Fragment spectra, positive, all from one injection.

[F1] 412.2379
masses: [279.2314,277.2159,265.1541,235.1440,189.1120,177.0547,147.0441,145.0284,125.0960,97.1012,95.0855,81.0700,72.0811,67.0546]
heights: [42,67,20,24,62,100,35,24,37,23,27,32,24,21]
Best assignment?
Small ions: 97.1012 C7H13+, 95.0855 C7H11+, 81.0700 C6H9+, 72.0811 C4H10N+, 67.0546 C5H7+. No formula scored well. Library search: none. RT = 3.2 min

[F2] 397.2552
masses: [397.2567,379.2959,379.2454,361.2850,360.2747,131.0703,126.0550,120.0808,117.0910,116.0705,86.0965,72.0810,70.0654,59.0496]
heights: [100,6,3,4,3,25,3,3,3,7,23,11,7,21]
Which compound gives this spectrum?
Neutral losses: H2O to 379.2454. Small ions: 116.0705 C5H10NO2+, 86.0965 C5H12N+, 72.0810 C4H10N+, 70.0654 C4H8N+, 59.0496 C3H7O+. No formula scored well. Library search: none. RT = 3.2 min

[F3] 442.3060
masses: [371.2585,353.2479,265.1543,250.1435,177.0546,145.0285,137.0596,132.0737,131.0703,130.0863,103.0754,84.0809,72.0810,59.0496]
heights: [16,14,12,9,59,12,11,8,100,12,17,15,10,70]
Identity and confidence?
Small ions: 84.0809 C5H10N+, 72.0810 C4H10N+, 59.0496 C3H7O+. Ranked ion formulas (unconfirmed): C26H40N3O3+, score 0.30. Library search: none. RT = 3.4 min

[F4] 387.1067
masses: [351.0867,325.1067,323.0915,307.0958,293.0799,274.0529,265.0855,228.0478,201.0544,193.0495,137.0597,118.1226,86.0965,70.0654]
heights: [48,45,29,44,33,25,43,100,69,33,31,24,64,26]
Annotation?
Neutral losses: 2 H2O to 351.0867, CH2O2 + H2O to 323.0915. Small ions: 118.1226 C6H16NO+, 86.0965 C5H12N+, 70.0654 C4H8N+. No formula scored well. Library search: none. RT = 3.3 min

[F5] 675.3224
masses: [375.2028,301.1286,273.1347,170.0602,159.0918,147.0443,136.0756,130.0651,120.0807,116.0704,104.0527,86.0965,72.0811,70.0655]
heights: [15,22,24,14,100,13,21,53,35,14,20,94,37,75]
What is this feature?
Small ions: 159.0918 C10H11N2+, 130.0651 C9H8N+, 116.0704 C5H10NO2+, 86.0965 C5H12N+, 72.0811 C4H10N+, 70.0655 C4H8N+. No formula scored well. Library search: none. RT = 3.3 min

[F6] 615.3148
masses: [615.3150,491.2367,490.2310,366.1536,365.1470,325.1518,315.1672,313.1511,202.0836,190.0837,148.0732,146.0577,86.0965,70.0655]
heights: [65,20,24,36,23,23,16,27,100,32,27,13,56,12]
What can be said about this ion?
Tentatively Urobilinogen, CCC1=C(C)C(Cc2[nH]c(Cc3[nH]c(CC4NC(=O)C(C)=C4CC)c(C)c3CCC(=O)O)c(CCC(=O)O)c2C)NC1=O (C33H44N4O6, [M+Na]+). Likely class: Tetrapyrroles and derivatives. RT = 3.2 min.
Candidates for C33H44N4O6 [M+Na]+, with the chance of each: Urobilinogen, CCC1=C(C)C(Cc2[nH]c(Cc3[nH]c(CC4NC(=O)C(C)=C4CC)c(C)c3CCC(=O)O)c(CCC(=O)O)c2C)NC1=O 63%; CCC1=C(C)C(Cc2[nH]c(Cc3[nH]c(CC4NC(=O)C(CC)=C4C)c(C)c3CCC(=O)O)c(CCC(=O)O)c2C)NC1=O 4%; not listed 33%
Annotated peaks: 70.0655 C4H8N+; 86.0965 C5H12N+; 146.0577 C7H9NNaO+; 148.0732 C7H11NNaO+; 190.0837 C9H13NNaO2+; 202.0836 C10H13NNaO2+; 491.2367 C26H34N3NaO5+•; 615.3150 precursor

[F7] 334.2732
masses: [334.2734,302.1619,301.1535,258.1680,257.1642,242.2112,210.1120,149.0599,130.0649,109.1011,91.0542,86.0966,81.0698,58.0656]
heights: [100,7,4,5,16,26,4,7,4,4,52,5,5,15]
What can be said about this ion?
Likely formula C21H36NO2 ([M]+, ion C21H36NO2+). RT = 3.3 min.
Candidates for C21H36NO2 [M]+, with the chance of each: C[N+](C)(CCCCCCCCCCCC(=O)O)Cc1ccccc1 (in silico) 20%; not listed 80%
Annotated peaks: 58.0656 C3H8N+; 81.0698 C6H9+; 86.0966 C5H12N+; 91.0542 C7H7+; 109.1011 C8H13+; 130.0649 C9H8N+; 149.0599 C9H9O2+; 242.2112 C14H28NO2+ (loss of C7H8); 334.2734 precursor

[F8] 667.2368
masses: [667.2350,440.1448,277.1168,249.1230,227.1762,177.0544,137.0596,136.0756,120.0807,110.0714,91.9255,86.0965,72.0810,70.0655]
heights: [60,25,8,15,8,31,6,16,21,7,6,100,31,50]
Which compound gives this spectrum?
Small ions: 86.0965 C5H12N+, 72.0810 C4H10N+, 70.0655 C4H8N+. No formula scored well. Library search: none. RT = 3.4 min

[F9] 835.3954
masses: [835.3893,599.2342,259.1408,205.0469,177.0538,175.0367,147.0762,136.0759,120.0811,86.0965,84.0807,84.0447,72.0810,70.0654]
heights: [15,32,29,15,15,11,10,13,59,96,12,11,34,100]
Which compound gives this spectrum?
Best ion formula, uncertain: C44H56N6NaO9+. This ion alone may not settle the call. RT = 3.4 min.
Annotated peaks: 70.0654 C4H8N+; 72.0810 C4H10N+; 84.0447 C4H6NO+; 84.0807 C5H10N+; 86.0965 C5H12N+; 136.0759 C8H10NO+; 147.0762 C5H11N2O3+; 177.0538 C10H9O3+

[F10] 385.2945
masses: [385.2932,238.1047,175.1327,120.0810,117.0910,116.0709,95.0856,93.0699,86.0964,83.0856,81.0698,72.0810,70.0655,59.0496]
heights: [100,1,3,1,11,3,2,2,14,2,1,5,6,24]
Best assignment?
Small ions: 116.0709 C5H10NO2+, 95.0856 C7H11+, 93.0699 C7H9+, 86.0964 C5H12N+, 83.0856 C6H11+, 81.0698 C6H9+, 72.0810 C4H10N+, 70.0655 C4H8N+, 59.0496 C3H7O+. No formula scored well. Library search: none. RT = 3.3 min

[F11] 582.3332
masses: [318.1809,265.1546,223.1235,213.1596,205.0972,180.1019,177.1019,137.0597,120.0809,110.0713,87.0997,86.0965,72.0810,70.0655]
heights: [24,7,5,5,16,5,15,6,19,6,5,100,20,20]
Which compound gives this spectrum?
Small ions: 86.0965 C5H12N+, 72.0810 C4H10N+, 70.0655 C4H8N+. No formula scored well. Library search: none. RT = 3.3 min

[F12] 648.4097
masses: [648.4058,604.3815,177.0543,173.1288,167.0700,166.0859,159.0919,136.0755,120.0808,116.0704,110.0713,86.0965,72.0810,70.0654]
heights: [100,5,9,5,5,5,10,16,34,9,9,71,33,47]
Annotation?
Likely formula C30H55N7O7 ([M+Na]+, ion C30H55N7NaO7+). Likely class: Carboxylic acids and derivatives. This ion alone may not settle the call. RT = 3.3 min.
Annotated peaks: 70.0654 C4H8N+; 72.0810 C4H10N+; 86.0965 C5H12N+; 110.0713 C5H8N3+; 116.0704 C5H10NO2+; 136.0755 C8H10NO+; 159.0919 C10H11N2+; 166.0859 C9H12NO2+; 167.0700 C9H11O3+; 173.1288 C8H17N2O2+; 177.0543 C10H9O3+; 648.4058 precursor

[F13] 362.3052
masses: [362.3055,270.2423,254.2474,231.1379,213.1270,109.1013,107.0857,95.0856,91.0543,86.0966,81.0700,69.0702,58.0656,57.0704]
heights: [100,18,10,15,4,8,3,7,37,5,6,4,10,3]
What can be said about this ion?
Tentatively C[N+](C)(CCCCCCCCCCCCCC(=O)O)Cc1ccccc1 or a related isomer (C23H40NO2, [M]+). Likely class: Benzene and substituted derivatives. RT = 3.4 min.
Candidates for C23H40NO2 [M]+, with the chance of each: C[N+](C)(CCCCCCCCCCCCCC(=O)O)Cc1ccccc1 23%; not listed 77%
Annotated peaks: 57.0704 C4H9+; 58.0656 C3H8N+; 69.0702 C5H9+; 81.0700 C6H9+; 86.0966 C5H12N+; 91.0543 C7H7+; 95.0856 C7H11+; 107.0857 C8H11+; 109.1013 C8H13+; 254.2474 C16H32NO+; 270.2423 C16H32NO2+ (loss of C7H8); 362.3055 precursor

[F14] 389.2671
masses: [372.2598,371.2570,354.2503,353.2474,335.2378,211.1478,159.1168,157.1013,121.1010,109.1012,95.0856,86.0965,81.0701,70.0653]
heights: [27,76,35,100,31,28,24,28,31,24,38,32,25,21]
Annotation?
Neutral losses: H2O to 371.2570, 2 H2O to 353.2474. Small ions: 159.1168 C12H15+, 157.1013 C12H13+, 121.1010 C9H13+, 109.1012 C8H13+, 95.0856 C7H11+, 86.0965 C5H12N+, 81.0701 C6H9+, 70.0653 C4H8N+. No formula scored well. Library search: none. RT = 3.4 min

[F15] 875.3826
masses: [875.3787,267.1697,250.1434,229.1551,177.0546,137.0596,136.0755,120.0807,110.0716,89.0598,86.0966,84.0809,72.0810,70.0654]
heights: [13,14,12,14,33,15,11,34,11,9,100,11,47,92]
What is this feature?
Small ions: 89.0598 C4H9O2+, 86.0966 C5H12N+, 84.0809 C5H10N+, 72.0810 C4H10N+, 70.0654 C4H8N+. No formula scored well. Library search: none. RT = 3.3 min

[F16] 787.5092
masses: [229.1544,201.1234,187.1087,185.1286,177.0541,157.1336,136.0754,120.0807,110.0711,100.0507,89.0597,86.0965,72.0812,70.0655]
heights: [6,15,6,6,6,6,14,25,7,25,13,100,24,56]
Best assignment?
Small ions: 89.0597 C4H9O2+, 86.0965 C5H12N+, 72.0812 C4H10N+, 70.0655 C4H8N+. No formula scored well. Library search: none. RT = 3.3 min

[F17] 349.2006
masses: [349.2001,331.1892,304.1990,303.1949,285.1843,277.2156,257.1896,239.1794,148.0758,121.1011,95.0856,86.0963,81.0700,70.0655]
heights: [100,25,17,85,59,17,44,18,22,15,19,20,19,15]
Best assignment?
Neutral losses: H2O to 331.1892, CH2O2 to 303.1949, CH2O2 + H2O to 285.1843. Small ions: 121.1011 C9H13+, 95.0856 C7H11+, 86.0963 C5H12N+, 81.0700 C6H9+, 70.0655 C4H8N+. No formula scored well. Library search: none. RT = 3.4 min

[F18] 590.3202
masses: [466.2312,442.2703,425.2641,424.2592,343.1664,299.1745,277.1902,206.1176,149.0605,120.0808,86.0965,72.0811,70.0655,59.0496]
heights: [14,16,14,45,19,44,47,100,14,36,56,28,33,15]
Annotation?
Likely formula C34H43N3O6 ([M+H]+, ion C34H44N3O6+). This scan alone may not settle the call. RT = 3.4 min.
Candidates for C34H43N3O6 [M+H]+, with the chance of each: O=C(CCc1ccc(O)cc1)NCCCCN(CCCNC(=O)CCc1ccc(O)cc1)C(=O)CCc1ccc(O)cc1 (in silico) 16%; not listed 84%
Annotated peaks: 59.0496 C3H7O+; 70.0655 C4H8N+; 72.0811 C4H10N+; 86.0965 C5H12N+; 149.0605 C9H9O2+; 206.1176 C12H16NO2+; 277.1902 C16H25N2O2+; 299.1745 C18H23N2O2+; 343.1664 C19H23N2O4+; 424.2592 C25H34N3O3+; 442.2703 C25H36N3O4+; 466.2312 C26H32N3O5+

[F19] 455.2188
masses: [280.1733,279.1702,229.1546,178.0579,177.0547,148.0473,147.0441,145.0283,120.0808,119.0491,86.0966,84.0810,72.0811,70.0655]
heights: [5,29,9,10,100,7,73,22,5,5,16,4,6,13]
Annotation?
Likely formula C25H30N2O6 ([M+H]+, ion C25H31N2O6+). Likely class: Cinnamic acids and derivatives. RT = 3.4 min.
Annotated peaks: 70.0655 C4H8N+; 72.0811 C4H10N+; 84.0810 C5H10N+; 86.0966 C5H12N+; 119.0491 C8H7O+; 145.0283 C9H5O2+; 147.0441 C9H7O2+; 177.0547 C10H9O3+; 229.1546 C11H21N2O3+; 279.1702 C15H23N2O3+

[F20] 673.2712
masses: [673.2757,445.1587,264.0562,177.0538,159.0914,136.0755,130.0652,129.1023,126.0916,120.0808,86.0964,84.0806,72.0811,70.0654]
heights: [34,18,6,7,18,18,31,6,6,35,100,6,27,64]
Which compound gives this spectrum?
Best ion formula, uncertain: C35H42N2NaO10+. This ion alone may not settle the call. RT = 3.4 min.
Annotated peaks: 70.0654 C4H8N+; 72.0811 C4H10N+; 84.0806 C5H10N+; 86.0964 C5H12N+; 126.0916 C7H12NO+; 130.0652 C9H8N+; 136.0755 C8H10NO+; 159.0914 C10H11N2+; 177.0538 C10H9O3+; 673.2757 precursor

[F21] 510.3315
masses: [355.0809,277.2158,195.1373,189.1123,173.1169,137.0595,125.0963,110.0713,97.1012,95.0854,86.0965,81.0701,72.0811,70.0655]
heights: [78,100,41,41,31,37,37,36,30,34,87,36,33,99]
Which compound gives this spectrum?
Small ions: 97.1012 C7H13+, 95.0854 C7H11+, 86.0965 C5H12N+, 81.0701 C6H9+, 72.0811 C4H10N+, 70.0655 C4H8N+. No formula scored well. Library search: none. RT = 3.4 min

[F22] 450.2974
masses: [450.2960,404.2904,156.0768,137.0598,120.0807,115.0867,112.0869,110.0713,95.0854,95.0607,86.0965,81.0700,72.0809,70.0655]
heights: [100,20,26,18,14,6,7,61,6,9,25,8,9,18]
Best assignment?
Best ion formula, uncertain: C24H40N3O5+. RT = 3.3 min.
Annotated peaks: 70.0655 C4H8N+; 72.0809 C4H10N+; 81.0700 C6H9+; 86.0965 C5H12N+; 95.0607 C5H7N2+; 95.0854 C7H11+; 110.0713 C5H8N3+; 112.0869 C5H10N3+; 115.0867 C5H11N2O+; 137.0598 C8H9O2+; 156.0768 C6H10N3O2+; 404.2904 C23H38N3O3+ (loss of CH2O2); 450.2960 precursor

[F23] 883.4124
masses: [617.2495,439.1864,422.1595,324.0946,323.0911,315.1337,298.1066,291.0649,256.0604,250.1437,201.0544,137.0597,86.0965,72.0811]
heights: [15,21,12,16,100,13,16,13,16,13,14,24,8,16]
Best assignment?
Small ions: 86.0965 C5H12N+, 72.0811 C4H10N+. No formula scored well. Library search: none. RT = 3.4 min

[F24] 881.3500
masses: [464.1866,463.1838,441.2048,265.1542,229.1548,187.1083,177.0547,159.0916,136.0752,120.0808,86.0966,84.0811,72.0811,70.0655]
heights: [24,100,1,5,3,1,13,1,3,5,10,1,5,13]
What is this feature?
Small ions: 86.0966 C5H12N+, 70.0655 C4H8N+. No formula scored well. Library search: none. RT = 3.3 min

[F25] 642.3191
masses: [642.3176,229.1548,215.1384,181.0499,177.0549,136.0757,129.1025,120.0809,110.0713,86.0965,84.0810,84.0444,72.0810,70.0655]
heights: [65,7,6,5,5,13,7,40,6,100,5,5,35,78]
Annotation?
Small ions: 86.0965 C5H12N+, 84.0810 C5H10N+, 84.0444 C4H6NO+, 72.0810 C4H10N+, 70.0655 C4H8N+. No formula scored well. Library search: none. RT = 3.3 min

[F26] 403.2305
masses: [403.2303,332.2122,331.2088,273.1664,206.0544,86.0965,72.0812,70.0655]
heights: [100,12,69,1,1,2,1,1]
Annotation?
Likely formula C18H36O8 ([M+Na]+, ion C18H36NaO8+). This scan alone may not settle the call. RT = 3.3 min.
Candidates for C18H36O8 [M+Na]+, with the chance of each: CC(O)COC(C)COC(C)COC(C)COC(C)COCCC(=O)O 23%; CCC(C)COCCOCCOCCOCCOCCOCCC(=O)O 9%; not listed 68%
Annotated peaks: 331.2088 C15H32NaO6+ (loss of C3H4O2); 403.2303 precursor

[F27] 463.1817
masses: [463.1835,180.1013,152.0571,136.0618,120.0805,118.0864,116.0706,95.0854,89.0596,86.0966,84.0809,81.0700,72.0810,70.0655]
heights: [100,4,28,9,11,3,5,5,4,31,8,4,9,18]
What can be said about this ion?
Tentatively Diferuloyl putrescine, COc1cc(C=CC(=O)NCCCCNC(=O)C=Cc2ccc(O)c(OC)c2)ccc1O (C24H28N2O6, [M+Na]+). This ion alone may not settle the call. RT = 3.4 min.
Annotated peaks: 70.0655 C4H8N+; 72.0810 C4H10N+; 81.0700 C6H9+; 84.0809 C5H10N+; 86.0966 C5H12N+; 95.0854 C7H11+; 116.0706 C5H10NO2+; 118.0864 C5H12NO2+; 152.0571 C7H8N2O2+•; 180.1013 C10H14NO2+; 463.1835 precursor

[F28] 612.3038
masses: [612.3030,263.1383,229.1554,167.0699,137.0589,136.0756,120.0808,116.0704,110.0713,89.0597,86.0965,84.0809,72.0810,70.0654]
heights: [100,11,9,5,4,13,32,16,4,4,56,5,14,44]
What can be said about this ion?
Likely formula C34H43N3O6 ([M+Na]+, ion C34H43N3NaO6+). This ion alone may not settle the call. RT = 3.3 min.
Annotated peaks: 70.0654 C4H8N+; 72.0810 C4H10N+; 84.0809 C5H10N+; 86.0965 C5H12N+; 110.0713 C5H8N3+; 116.0704 C5H10NO2+; 136.0756 C8H10NO+; 137.0589 C8H9O2+; 167.0699 C9H11O3+; 612.3030 precursor

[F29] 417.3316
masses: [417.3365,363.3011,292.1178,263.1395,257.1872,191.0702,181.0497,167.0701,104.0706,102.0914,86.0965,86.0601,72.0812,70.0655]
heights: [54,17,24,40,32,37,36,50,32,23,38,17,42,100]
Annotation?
Neutral losses: 3 H2O to 363.3011. Ranked ion formulas (unconfirmed): C22H45N2O5+, score 0.90. Top candidate: [M+H]+ of C22H44N2O5. If C22H45N2O5+: main product ions: 363.3011 C22H39N2O2+, 257.1872 C13H25N2O3+, 191.0702 C11H11O3+, 181.0497 C9H9O4+, 167.0701 C9H11O3+, 104.0706 C4H10NO2+, 102.0914 C5H12NO+, 86.0965 C5H12N+, 86.0601 C4H8NO+, 72.0812 C4H10N+, 70.0655 C4H8N+. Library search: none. RT = 3.4 min

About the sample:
Organism or sample type: Mus musculus
Instrument: Q Exactive
Strain: C57BL/6N
Method: C18 UHPLC, Q Exactive, positive mode
Material: feces
Data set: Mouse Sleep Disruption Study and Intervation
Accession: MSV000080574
